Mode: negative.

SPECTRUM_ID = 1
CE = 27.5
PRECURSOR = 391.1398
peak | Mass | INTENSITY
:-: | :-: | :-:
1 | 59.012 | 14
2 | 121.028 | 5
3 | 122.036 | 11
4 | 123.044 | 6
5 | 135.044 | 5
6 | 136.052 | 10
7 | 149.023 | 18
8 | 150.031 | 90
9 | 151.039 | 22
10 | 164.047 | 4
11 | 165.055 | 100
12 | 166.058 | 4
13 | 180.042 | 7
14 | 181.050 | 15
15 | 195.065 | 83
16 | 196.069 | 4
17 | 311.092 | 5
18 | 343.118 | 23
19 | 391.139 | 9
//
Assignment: Possibly a dimer of the ion at 195.065. Low-mass fragments fit 150.031 C6H4N3O2-, 122.036 C5H4N3O-. No confident formula. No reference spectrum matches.

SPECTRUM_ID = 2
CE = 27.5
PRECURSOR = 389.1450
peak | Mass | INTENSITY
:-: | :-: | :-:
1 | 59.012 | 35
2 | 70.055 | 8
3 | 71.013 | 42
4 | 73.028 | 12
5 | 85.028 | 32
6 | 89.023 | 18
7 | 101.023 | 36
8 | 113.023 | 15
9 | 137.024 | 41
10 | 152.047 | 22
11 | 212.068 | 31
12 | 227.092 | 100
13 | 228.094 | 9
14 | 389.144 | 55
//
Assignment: Mass differences fit C6H10O5 to 227.092. Low-mass fragments fit 152.047 C6H6N3O2-. No confident formula. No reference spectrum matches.

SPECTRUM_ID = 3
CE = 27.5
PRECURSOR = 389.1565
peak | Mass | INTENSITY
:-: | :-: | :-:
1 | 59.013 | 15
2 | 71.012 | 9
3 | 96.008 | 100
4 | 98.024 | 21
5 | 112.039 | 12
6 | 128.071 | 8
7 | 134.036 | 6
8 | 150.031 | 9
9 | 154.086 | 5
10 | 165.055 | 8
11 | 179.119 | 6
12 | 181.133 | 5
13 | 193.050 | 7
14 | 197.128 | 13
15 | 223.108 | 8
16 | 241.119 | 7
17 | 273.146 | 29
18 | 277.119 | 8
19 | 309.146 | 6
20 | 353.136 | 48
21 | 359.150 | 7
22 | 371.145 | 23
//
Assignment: Mass differences fit H2O to 371.145, 2 H2O to 353.136. Low-mass fragments fit 150.031 C6H4N3O2-. No confident formula. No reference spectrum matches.

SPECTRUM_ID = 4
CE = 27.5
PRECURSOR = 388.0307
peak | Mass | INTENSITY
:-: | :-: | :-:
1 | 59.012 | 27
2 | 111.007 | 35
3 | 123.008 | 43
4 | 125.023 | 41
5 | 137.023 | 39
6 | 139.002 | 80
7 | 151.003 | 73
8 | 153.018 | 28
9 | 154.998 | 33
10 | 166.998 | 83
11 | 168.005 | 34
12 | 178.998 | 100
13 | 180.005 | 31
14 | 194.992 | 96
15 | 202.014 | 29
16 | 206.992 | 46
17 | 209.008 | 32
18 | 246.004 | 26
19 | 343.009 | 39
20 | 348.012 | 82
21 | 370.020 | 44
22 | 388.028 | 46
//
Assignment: Mass differences fit H2O to 370.020, CH3NO to 343.009. No confident formula. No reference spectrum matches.

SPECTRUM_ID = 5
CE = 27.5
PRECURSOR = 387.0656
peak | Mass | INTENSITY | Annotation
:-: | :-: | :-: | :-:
1 | 79.956 | 9 | 
2 | 80.964 | 2 | 
3 | 116.049 | 13 | 
4 | 120.044 | 46 | 
5 | 121.028 | 2 | 
6 | 121.048 | 2 | 
7 | 130.065 | 2 | 
8 | 134.060 | 23 | 
9 | 142.065 | 3 | 
10 | 157.076 | 9 | C10H9N2-
11 | 160.039 | 6 | 
12 | 178.050 | 34 | C9H8NO3-
13 | 179.054 | 2 | 
14 | 196.007 | 3 | C8H6NO3S-
15 | 237.033 | 18 | C10H9N2O3S-
16 | 263.119 | 21 | C17H15N2O-
17 | 264.123 | 2 | 
18 | 307.109 | 35 | C18H15N2O3- (SO3 lost)
19 | 308.112 | 4 | 
20 | 343.077 | 4 | C17H15N2O4S- (CO2 lost)
21 | 387.065 | 100 | precursor
//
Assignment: Likely formula C18H16N2O6S ([M-H]-, ion C18H15N2O6S-).

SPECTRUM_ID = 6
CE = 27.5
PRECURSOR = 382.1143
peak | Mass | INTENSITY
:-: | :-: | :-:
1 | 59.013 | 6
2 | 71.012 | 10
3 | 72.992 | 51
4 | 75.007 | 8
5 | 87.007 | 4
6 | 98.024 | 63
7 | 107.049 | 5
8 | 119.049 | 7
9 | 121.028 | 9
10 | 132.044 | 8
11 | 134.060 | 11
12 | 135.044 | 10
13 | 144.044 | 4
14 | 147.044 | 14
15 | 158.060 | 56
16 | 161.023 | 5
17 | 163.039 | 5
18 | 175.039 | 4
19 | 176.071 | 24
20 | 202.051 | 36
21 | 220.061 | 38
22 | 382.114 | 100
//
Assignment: Mass differences fit C6H10O5 to 220.061, C6H12O6 to 202.051. No confident formula. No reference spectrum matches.

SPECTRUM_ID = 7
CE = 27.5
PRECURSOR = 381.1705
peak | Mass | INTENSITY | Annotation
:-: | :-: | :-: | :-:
1 | 59.012 | 10 | 
2 | 68.997 | 2 | 
3 | 87.044 | 1 | 
4 | 95.049 | 3 | 
5 | 97.065 | 2 | 
6 | 119.049 | 6 | 
7 | 145.065 | 1 | 
8 | 171.044 | 20 | C11H7O2-
9 | 172.049 | 2 | 
10 | 177.055 | 2 | 
11 | 179.034 | 2 | C9H7O4-
12 | 189.091 | 2 | 
13 | 215.107 | 2 | C14H15O2-
14 | 233.081 | 4 | C13H13O4-
15 | 239.108 | 5 | C16H15O2-
16 | 283.097 | 16 | C17H15O4- (C6H10O lost)
17 | 293.155 | 10 | C20H21O2- (C3H4O3 lost)
18 | 294.156 | 1 | 
19 | 337.144 | 41 | C21H21O4- (C2H4O lost)
20 | 337.174 | 2 | 
21 | 338.148 | 5 | 
22 | 381.171 | 100 | precursor
//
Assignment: Likely formula C23H26O5 ([M-H]-, ion C23H25O5-).

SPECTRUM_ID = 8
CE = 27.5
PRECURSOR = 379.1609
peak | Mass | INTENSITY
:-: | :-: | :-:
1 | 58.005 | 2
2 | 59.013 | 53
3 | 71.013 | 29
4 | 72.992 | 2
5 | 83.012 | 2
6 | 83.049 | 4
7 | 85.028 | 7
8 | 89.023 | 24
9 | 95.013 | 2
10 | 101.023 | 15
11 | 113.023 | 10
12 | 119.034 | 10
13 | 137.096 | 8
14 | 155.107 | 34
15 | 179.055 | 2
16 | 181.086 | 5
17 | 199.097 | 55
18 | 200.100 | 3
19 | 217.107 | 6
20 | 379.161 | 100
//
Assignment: Best ion formula, uncertain: C16H27O10-. The call may need more than this one scan.

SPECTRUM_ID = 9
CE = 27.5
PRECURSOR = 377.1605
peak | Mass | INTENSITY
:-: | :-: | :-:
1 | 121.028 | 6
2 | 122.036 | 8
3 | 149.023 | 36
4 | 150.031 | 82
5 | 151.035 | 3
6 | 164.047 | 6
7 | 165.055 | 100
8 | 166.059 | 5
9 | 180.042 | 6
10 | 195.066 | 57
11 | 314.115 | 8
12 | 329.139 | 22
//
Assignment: Low-mass fragments fit 150.031 C6H4N3O2-, 122.036 C5H4N3O-. No confident formula. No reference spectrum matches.

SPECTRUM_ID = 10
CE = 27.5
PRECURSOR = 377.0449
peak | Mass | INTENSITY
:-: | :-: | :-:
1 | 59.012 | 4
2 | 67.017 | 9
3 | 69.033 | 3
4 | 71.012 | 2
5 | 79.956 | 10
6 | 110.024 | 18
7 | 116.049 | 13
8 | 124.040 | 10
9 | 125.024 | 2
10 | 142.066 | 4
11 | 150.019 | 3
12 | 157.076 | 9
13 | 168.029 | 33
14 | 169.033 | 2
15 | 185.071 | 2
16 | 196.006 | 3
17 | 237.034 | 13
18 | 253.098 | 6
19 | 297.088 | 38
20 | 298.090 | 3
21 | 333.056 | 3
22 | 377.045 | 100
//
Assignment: Best ion formula, uncertain: C16H13N2O7S-.

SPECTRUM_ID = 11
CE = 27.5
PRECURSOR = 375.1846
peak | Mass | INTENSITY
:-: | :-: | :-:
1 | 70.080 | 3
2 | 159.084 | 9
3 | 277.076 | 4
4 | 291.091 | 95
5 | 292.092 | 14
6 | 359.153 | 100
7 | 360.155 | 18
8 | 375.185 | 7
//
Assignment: Tentative formulas, best first: C18H31O6S- (48% of fragment height). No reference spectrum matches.

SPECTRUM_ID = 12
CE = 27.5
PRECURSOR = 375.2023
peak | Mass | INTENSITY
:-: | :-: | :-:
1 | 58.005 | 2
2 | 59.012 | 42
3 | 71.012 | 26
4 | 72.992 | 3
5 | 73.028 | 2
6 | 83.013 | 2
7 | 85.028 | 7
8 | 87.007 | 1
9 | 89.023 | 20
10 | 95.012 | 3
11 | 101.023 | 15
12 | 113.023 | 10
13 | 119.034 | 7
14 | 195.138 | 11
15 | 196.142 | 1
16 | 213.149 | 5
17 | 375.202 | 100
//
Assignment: Mass differences fit C6H10O5 to 213.149, C6H12O6 to 195.138. No confident formula. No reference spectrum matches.

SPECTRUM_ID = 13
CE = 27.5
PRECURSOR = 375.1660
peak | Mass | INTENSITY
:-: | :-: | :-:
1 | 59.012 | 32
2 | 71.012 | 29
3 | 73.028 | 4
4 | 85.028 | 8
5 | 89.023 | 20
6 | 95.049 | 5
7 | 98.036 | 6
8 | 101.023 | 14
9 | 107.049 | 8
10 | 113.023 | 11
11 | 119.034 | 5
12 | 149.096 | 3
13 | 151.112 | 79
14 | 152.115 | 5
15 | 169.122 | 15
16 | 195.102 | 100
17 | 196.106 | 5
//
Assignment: Mass differences fit C6H12O6 to 195.102. Low-mass fragments fit 98.036 C3H4N3O-. No confident formula. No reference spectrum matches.

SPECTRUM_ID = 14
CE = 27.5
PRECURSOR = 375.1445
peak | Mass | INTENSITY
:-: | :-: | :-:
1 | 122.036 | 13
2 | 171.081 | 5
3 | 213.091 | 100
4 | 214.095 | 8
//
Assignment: Mass differences fit C6H10O5 to 213.091. Low-mass fragments fit 122.036 C5H4N3O-. No confident formula. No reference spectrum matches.

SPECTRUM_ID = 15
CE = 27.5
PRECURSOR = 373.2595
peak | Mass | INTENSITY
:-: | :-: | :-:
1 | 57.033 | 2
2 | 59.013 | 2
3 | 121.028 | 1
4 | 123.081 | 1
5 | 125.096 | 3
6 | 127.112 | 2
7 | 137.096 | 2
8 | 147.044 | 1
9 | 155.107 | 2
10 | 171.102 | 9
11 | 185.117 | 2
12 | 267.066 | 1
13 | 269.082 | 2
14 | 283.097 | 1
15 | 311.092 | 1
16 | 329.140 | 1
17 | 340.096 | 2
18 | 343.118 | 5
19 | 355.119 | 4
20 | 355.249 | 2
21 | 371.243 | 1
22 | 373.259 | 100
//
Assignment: Mass differences fit H2O to 355.249. No confident formula. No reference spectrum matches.

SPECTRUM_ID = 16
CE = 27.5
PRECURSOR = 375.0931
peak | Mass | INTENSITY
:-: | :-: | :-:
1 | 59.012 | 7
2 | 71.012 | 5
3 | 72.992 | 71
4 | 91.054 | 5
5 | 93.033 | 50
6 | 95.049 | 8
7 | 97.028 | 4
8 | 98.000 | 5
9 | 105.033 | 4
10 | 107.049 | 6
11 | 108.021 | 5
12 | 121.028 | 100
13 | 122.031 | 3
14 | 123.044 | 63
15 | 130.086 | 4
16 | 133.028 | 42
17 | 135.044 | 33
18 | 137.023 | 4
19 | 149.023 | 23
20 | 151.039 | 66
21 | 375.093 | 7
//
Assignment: Likely formula C15H20O11 ([M-H]-, ion C15H19O11-).

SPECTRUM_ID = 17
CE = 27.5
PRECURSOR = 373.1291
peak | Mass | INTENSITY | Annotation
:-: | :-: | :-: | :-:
1 | 210.068 | 100 | C14H10O2-•
2 | 211.075 | 38 | 
3 | 373.129 | 20 | precursor
//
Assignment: Likely formula C20H22O7 ([M-H]-, ion C20H21O7-).
Candidates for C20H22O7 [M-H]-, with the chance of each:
OCC1OC(Oc2ccc(C=Cc3cccc(O)c3)cc2)C(O)C(O)C1O (in silico) (0.11)
OCC1OC(Oc2ccc(C=Cc3ccc(O)cc3)cc2)C(O)C(O)C1O (in silico) (0.03)
OCC1OC(Oc2cc(C=Cc3ccccc3)ccc2O)C(O)C(O)C1O (in silico) (0.03)
other (0.83)

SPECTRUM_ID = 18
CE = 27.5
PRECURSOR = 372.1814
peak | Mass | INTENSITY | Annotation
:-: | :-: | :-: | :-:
1 | 65.997 | 15 | 
2 | 148.016 | 18 | 
3 | 162.018 | 11 | 
4 | 163.003 | 71 | 
5 | 175.027 | 46 | 
6 | 176.011 | 34 | 
7 | 203.022 | 70 | 
8 | 203.070 | 12 | 
9 | 231.066 | 20 | C13H11O4-
10 | 235.048 | 30 | C11H9NO5-•
11 | 296.164 | 15 | 
12 | 298.145 | 44 | C18H20NO3- (C3H6O2 lost)
13 | 299.125 | 21 | 
14 | 300.136 | 50 | C18H20O4-•
15 | 313.145 | 11 | C19H21O4- (C2H5NO lost)
16 | 322.144 | 22 | 
17 | 331.155 | 24 | C19H23O5- (C2H3N lost)
18 | 332.162 | 37 | C19H24O5-•
19 | 340.155 | 99 | C20H22NO4- (CH4O lost)
20 | 341.157 | 11 | 
21 | 354.171 | 12 | C21H24NO4- (H2O lost)
22 | 372.181 | 100 | precursor
//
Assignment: Best ion formula, uncertain: C21H26NO5-.

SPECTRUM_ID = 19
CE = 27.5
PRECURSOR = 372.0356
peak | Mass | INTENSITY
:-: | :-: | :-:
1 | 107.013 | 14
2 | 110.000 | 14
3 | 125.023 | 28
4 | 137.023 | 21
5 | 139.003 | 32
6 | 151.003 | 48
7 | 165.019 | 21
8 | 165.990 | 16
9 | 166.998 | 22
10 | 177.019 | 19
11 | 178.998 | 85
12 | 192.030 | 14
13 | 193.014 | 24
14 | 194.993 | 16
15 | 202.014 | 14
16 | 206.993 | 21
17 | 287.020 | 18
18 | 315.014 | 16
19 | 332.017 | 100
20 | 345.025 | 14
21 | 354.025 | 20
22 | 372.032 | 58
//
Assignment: Mass differences fit H2O to 354.025, HCN to 345.025. No confident formula. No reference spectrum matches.

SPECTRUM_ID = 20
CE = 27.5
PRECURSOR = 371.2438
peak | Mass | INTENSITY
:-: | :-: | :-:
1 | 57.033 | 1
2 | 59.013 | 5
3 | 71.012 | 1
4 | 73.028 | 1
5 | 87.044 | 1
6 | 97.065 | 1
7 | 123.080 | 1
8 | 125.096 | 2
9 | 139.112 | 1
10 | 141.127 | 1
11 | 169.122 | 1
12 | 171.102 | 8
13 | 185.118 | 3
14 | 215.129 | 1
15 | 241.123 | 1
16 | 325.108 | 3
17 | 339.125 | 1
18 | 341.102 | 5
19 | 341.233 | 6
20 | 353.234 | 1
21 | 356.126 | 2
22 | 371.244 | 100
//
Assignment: Mass differences fit H2O to 353.234, CH2O to 341.233. No confident formula. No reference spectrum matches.

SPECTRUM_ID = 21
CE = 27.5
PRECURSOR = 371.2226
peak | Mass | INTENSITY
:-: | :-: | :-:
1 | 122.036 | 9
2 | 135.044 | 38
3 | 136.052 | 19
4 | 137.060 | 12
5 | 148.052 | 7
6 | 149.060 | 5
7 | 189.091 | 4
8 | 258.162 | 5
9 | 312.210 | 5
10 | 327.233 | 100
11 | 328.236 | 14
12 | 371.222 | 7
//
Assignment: Mass differences fit CO2 to 327.233. Low-mass fragments fit 122.036 C5H4N3O-. No confident formula. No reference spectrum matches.

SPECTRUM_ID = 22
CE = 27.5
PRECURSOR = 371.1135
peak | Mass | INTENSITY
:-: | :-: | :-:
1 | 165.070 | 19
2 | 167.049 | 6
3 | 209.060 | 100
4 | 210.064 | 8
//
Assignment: Mass differences fit C6H10O5 to 209.060. No confident formula. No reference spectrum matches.

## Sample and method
Source given for the study: Morella rubra
Mass spectrometer: Q Exactive
Project: Reference metabolome of Morella rubra, several tissues, redundant spectra removed
